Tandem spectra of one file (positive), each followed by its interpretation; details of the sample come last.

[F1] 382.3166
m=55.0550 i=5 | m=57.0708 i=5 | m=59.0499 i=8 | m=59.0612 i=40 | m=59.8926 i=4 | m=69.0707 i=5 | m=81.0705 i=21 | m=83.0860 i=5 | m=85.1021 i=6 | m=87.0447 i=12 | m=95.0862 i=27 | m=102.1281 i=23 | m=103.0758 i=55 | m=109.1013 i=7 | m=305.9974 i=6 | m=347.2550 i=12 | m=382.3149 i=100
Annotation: Small ions: 102.1281 C6H16N+, 95.0862 C7H11+, 59.0612 C2H7N2+. Formula candidates: C20H40N5O2+ 0.45. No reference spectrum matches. Observed at 2.7 min.

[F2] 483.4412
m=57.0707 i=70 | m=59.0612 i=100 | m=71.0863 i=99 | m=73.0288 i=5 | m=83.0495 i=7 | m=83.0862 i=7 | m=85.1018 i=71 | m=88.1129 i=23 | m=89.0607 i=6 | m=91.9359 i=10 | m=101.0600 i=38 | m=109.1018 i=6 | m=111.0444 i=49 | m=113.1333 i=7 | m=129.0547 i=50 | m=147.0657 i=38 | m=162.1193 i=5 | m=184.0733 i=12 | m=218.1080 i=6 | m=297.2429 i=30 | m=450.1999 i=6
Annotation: C30H59O4+; most likely C30H58O4 as [M+H]+. No structure assigned. Class: Fatty Acyls. Observed at 2.7 min.
Structure candidates for C30H58O4 [M+H]+, most likely first: bis(10-methylundecyl) hexanedioate, CC(C)CCCCCCCCCOC(=O)CCCCC(=O)OCCCCCCCCCC(C)C (0.24) | didodecyl hexanedioate, CCCCCCCCCCCCOC(=O)CCCCC(=O)OCCCCCCCCCCCC (0.09) | bis(2-ethyldecyl) hexanedioate, CCCCCCCCC(CC)COC(=O)CCCCC(=O)OCC(CC)CCCCCCCC (0.05) | bis(2-butyloctyl) hexanedioate, CCCCCCC(CCCC)COC(=O)CCCCC(=O)OCC(CCCC)CCCCCC (0.04) | not listed (0.58)

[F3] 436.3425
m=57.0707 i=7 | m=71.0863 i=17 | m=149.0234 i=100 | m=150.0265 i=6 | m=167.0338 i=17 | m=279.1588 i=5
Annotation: C26H46NO4+; most likely C26H42O4 as [M+NH4]+. No structure assigned. Class: Benzene and substituted derivatives. Observed at 2.7 min.
Structure candidates for C26H42O4 [M+NH4]+, most likely first: Dinonyl phthalate, CCCCCCCCCOC(=O)c1ccccc1C(=O)OCCCCCCCCC (0.11) | Octyl decyl phthalate, CCCCCCCCCCOC(=O)c1ccccc1C(=O)OCCCCCCCC (0.05) | 1-O-heptyl 2-O-undecyl benzene-1,2-dicarboxylate, CCCCCCCCCCCOC(=O)c1ccccc1C(=O)OCCCCCCC (0.04) | bis(2-ethylheptyl) benzene-1,2-dicarboxylate, CCCCCC(CC)COC(=O)c1ccccc1C(=O)OCC(CC)CCCCC (0.03) | not listed (0.77)

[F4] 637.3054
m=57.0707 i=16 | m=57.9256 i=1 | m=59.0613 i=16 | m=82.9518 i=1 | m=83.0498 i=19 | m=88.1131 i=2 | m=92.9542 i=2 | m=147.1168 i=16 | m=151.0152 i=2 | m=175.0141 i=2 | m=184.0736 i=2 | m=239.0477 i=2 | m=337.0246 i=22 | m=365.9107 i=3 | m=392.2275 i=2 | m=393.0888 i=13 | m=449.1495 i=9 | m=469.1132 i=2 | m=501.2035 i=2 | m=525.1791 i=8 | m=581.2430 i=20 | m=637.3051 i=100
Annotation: Precursor loses C4H8 to 581.2430. Tentative composition C33H51O8P2+. Observed at 2.7 min.

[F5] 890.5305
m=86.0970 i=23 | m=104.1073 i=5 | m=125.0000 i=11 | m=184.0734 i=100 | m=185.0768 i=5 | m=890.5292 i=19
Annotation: Small ions: 104.1073 C5H14NO+, 86.0970 C5H12N+. No formula scored well. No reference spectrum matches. Observed at 2.7 min.

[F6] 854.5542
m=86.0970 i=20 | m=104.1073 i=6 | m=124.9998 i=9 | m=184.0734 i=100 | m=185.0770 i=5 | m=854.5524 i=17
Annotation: A weak lead: PC 38:6;O3, C46H80NO11P, [M+H]+. Observed at 2.8 min.

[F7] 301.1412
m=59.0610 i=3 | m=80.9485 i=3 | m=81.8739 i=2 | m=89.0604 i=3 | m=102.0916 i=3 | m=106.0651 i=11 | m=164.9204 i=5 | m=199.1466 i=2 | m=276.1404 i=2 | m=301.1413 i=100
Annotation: Small ions: 106.0651 C7H8N+, 89.0604 C4H9O2+, 59.0610 C2H7N2+. Possible markers: 89.0604 (polyethylene glycol unit). No formula scored well. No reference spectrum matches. Observed at 2.8 min.

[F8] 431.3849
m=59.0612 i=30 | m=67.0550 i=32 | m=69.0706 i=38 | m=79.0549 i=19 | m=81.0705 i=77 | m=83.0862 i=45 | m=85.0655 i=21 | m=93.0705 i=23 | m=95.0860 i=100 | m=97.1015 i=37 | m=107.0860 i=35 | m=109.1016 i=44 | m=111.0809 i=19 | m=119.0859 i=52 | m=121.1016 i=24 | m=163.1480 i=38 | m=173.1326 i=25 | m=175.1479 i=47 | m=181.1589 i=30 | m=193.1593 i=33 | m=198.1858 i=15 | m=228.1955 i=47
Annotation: Small ions: 119.0859 C9H11+, 95.0860 C7H11+, 81.0705 C6H9+. Formula candidates: C29H51O2+ 0.23. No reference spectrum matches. Observed at 2.8 min.

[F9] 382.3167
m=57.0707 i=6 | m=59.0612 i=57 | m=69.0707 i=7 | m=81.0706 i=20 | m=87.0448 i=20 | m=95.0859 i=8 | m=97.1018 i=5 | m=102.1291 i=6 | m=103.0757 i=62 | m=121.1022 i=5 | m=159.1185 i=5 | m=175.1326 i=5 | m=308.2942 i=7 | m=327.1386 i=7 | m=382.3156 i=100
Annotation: Small ions: 87.0448 C4H7O2+, 81.0706 C6H9+, 59.0612 C2H7N2+. Formula candidates: C20H40N5O2+ 0.36. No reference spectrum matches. Observed at 2.8 min.

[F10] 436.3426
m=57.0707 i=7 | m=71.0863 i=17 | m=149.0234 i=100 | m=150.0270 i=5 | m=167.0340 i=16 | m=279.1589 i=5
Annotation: C26H46NO4+; most likely C26H42O4 as [M+NH4]+. No structure assigned. Class: Benzene and substituted derivatives. Observed at 2.9 min.
Structure candidates for C26H42O4 [M+NH4]+, most likely first: Dinonyl phthalate, CCCCCCCCCOC(=O)c1ccccc1C(=O)OCCCCCCCCC (0.11) | Octyl decyl phthalate, CCCCCCCCCCOC(=O)c1ccccc1C(=O)OCCCCCCCC (0.05) | 1-O-heptyl 2-O-undecyl benzene-1,2-dicarboxylate, CCCCCCCCCCCOC(=O)c1ccccc1C(=O)OCCCCCCC (0.04) | bis(2-ethylheptyl) benzene-1,2-dicarboxylate, CCCCCC(CC)COC(=O)c1ccccc1C(=O)OCC(CC)CCCCC (0.03) | not listed (0.77)

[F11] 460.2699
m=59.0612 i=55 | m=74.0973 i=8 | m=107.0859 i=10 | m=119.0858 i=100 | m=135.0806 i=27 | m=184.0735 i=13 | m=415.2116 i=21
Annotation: Small ions: 119.0858 C9H11+, 107.0859 C8H11+, 59.0612 C2H7N2+. No formula scored well. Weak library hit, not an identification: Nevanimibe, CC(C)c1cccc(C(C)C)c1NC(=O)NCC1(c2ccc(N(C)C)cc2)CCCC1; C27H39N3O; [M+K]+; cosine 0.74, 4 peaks. Observed at 2.9 min.

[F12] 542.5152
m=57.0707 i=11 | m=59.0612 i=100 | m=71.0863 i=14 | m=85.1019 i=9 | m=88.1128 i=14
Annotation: Small ions: 88.1128 C5H14N+, 71.0863 C5H11+, 59.0612 C2H7N2+. No formula scored well. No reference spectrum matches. Observed at 2.9 min.

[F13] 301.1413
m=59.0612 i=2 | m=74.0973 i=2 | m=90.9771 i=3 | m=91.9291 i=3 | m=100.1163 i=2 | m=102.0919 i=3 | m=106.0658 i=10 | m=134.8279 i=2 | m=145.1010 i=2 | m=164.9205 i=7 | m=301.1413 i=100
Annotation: Small ions: 145.1010 C11H13+, 106.0658 C7H8N+, 59.0612 C2H7N2+. No formula scored well. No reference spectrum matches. Observed at 2.9 min.

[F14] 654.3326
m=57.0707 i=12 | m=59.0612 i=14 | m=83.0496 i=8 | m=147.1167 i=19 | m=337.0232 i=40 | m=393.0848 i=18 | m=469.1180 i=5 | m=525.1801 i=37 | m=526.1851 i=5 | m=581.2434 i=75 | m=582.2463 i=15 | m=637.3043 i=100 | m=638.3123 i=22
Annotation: Tentative composition C33H54NO8P2+. Observed at 2.9 min.
Structure candidates for C33H50O8P2 [M+NH4]+, most likely first: CC(C)(C)c1ccc(OP2(=O)OCC3(CO2)COP(=O)(Oc2ccc(C(C)(C)C)cc2C(C)(C)C)OC3)c(C(C)(C)C)c1 (0.51) | not listed (0.49)

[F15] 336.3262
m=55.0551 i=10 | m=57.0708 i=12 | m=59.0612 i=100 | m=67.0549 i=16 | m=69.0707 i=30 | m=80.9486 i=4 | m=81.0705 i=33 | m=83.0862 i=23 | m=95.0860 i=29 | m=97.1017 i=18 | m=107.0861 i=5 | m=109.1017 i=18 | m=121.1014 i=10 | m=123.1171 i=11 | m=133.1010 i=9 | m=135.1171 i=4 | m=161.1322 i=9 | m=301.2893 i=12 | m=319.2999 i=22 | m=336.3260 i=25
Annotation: Precursor loses NH3 to 319.2999, H2O + NH3 to 301.2893. Tentative composition C22H42NO+. A better scan would help confirm this. Observed at 2.9 min.

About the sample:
Organism or sample type: Homo sapiens
Material: plasma
Extract: chloroform/methanol (2:1)
Dataset: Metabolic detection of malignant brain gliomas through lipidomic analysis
